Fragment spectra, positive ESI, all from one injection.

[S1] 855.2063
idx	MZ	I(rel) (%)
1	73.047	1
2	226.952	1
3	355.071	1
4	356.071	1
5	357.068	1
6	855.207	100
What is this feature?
Reads as siloxane background ion. Estimated probability 0.95. tR 1365 s.

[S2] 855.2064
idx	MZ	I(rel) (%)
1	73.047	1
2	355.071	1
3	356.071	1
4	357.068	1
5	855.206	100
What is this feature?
Reads as siloxane background ion. Estimated probability 0.95. tR 1369 s.

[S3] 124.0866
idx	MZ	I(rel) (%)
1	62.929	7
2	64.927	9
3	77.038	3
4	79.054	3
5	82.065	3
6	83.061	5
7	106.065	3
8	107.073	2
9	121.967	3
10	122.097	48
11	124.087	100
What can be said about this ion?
Ion formula probably C6H10N3+. This spectrum alone may not be enough to confirm it. tR 1371 s.

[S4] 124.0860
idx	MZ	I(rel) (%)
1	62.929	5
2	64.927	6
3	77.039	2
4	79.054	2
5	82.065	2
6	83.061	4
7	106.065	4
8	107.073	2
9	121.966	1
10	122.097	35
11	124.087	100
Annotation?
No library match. No formula scored well. By mass alone: 83.061 C4H7N2+, 82.065 C5H8N+, 79.054 C6H7+, 77.039 C6H5+. tR 1373 s.

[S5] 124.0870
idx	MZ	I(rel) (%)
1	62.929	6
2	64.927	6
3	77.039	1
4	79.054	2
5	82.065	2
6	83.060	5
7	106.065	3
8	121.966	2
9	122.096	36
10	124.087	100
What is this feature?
Ion formula probably C6H10N3+. tR 1375 s.

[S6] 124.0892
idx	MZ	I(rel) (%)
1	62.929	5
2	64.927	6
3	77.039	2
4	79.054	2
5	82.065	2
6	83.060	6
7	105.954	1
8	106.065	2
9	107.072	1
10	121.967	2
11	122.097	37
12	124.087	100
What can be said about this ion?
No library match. No formula scored well. tR 1376 s.

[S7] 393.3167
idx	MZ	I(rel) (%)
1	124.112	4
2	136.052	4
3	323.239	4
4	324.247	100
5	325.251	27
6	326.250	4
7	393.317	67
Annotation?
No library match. Tentative formulas, best first: C28H41O+ (score 0.68, explains 66%). tR 1384 s.

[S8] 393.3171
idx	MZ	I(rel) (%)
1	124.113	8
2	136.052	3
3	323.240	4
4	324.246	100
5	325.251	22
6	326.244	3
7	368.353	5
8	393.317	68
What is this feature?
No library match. Tentative formulas, best first: C28H41O+ (score 0.15, explains 39%). By mass alone: 124.113 C8H14N+. tR 1387 s.

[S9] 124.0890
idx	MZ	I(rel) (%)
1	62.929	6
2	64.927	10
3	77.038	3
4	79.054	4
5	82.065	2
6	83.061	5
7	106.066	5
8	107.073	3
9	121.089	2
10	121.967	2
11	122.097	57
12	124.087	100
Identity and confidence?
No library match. No formula scored well. By mass alone: 83.061 C4H7N2+, 79.054 C6H7+. tR 1393 s.

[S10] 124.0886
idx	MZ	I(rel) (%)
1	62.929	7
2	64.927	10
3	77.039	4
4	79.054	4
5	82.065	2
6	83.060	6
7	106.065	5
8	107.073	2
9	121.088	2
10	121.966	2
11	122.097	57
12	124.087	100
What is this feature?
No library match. No formula scored well. By mass alone: 83.060 C4H7N2+, 79.054 C6H7+, 77.039 C6H5+. tR 1395 s.

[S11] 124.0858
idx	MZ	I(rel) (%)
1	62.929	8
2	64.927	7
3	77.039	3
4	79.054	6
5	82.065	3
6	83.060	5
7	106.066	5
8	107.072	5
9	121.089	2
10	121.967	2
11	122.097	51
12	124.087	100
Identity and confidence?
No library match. No formula scored well. By mass alone: 83.060 C4H7N2+, 82.065 C5H8N+, 79.054 C6H7+, 77.039 C6H5+. tR 1397 s.

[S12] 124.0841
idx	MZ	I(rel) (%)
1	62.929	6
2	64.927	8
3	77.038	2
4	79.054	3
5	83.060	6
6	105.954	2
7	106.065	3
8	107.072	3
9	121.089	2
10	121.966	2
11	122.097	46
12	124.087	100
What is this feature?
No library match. No formula scored well. tR 1398 s.

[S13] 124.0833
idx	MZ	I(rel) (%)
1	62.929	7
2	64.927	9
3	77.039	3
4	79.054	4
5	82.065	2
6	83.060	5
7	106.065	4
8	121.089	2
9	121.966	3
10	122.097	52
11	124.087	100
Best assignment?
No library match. No formula scored well. tR 1400 s.

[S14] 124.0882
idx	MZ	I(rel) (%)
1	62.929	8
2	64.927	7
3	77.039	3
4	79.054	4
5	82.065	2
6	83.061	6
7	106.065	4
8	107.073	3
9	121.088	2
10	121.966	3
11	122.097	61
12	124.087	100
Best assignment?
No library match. No formula scored well. By mass alone: 83.061 C4H7N2+, 79.054 C6H7+, 77.039 C6H5+. tR 1402 s.

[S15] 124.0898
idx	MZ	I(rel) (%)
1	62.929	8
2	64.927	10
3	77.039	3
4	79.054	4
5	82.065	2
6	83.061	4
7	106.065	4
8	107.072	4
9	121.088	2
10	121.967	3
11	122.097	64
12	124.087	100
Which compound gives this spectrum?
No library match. No formula scored well. By mass alone: 79.054 C6H7+. tR 1403 s.

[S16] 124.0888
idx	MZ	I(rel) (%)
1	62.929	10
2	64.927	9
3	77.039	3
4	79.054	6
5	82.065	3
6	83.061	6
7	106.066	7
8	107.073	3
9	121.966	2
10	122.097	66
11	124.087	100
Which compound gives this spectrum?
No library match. No formula scored well. By mass alone: 83.061 C4H7N2+, 79.054 C6H7+. tR 1405 s.

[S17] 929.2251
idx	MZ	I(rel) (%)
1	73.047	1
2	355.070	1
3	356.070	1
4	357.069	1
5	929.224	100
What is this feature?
Reads as siloxane background ion. Estimated probability 0.95. tR 1409 s.

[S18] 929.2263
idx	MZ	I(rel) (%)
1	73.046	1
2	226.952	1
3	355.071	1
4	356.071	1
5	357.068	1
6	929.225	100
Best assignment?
Reads as siloxane background ion. Estimated probability 0.95. tR 1412 s.

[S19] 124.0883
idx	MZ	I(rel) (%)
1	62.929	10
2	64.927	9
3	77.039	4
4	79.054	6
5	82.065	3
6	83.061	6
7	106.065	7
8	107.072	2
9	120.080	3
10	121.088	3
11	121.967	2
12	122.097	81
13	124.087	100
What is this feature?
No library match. No formula scored well. By mass alone: 83.061 C4H7N2+, 79.054 C6H7+. tR 1412 s.

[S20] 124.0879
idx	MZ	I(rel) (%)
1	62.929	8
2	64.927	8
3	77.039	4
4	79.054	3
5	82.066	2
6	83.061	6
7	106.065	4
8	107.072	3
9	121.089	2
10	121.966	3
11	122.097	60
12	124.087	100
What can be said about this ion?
Ion formula probably C6H10N3+. tR 1415 s.

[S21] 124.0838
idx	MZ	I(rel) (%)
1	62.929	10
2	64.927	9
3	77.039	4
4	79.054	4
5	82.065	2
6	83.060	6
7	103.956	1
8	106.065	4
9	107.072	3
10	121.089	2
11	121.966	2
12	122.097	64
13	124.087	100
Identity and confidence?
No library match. No formula scored well. tR 1417 s.

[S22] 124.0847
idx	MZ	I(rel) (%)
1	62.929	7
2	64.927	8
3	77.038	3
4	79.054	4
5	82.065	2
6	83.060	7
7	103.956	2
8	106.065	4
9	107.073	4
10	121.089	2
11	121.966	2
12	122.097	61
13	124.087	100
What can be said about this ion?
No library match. No formula scored well. By mass alone: 77.038 C6H5+. tR 1418 s.

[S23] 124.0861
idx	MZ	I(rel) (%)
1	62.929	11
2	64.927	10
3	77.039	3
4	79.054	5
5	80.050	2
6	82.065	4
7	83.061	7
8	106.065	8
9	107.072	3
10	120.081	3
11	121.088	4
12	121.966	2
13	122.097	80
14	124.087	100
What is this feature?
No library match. No formula scored well. By mass alone: 83.061 C4H7N2+, 79.054 C6H7+. tR 1426 s.

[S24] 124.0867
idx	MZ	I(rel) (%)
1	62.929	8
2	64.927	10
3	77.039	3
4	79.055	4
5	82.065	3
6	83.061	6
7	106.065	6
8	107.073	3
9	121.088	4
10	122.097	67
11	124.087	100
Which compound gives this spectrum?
Ion formula probably C6H10N3+. This spectrum alone may not be enough to confirm it. tR 1426 s.

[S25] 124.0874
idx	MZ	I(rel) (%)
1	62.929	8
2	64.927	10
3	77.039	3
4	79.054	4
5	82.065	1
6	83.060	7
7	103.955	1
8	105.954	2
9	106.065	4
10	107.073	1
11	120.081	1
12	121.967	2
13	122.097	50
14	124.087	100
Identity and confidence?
Ion formula probably C6H10N3+. tR 1428 s.

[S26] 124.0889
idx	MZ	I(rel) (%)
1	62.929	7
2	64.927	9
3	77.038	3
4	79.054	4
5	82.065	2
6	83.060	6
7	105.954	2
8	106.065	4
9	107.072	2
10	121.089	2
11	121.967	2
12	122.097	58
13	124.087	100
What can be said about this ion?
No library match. No formula scored well. By mass alone: 79.054 C6H7+. tR 1429 s.

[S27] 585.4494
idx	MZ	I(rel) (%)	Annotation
1	311.260	2	C19H35O3+
2	333.240	2	C19H34NaO3+
3	583.434	2
4	585.450	100	C35H62NaO5+ precursor
Which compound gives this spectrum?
Ion formula probably C35H62NaO5+. tR 1433 s.

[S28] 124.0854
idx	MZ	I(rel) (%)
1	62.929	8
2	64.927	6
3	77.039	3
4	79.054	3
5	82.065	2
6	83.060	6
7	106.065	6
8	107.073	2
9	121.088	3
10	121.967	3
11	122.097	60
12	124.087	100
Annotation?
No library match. No formula scored well. By mass alone: 83.060 C4H7N2+. tR 1435 s.

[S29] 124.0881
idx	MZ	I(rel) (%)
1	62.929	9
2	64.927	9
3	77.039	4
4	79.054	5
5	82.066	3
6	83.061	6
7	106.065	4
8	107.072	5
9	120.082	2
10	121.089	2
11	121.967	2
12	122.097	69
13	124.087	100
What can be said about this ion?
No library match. No formula scored well. By mass alone: 83.061 C4H7N2+, 79.054 C6H7+, 77.039 C6H5+. tR 1436 s.

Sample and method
Organism or sample type: Pseudo-nitzschia multistriata
Acquired on: Bruker Daltonics maXis series
Study design: The marine diatom Pseudo-nitzschia multistriata was studied during sexual reproduction. Vegetative monocultures of two opposite mating types were compared with mixed cultures (cross) at three harvest times. Cell extracts were profiled by untargeted LC-MS/MS.
Medium: artificial sea water
Material: cell pellet endo-metabolites
Data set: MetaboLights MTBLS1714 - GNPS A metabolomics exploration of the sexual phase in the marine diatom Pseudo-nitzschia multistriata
Keywords: GNPS Metabolomics MetaboLights
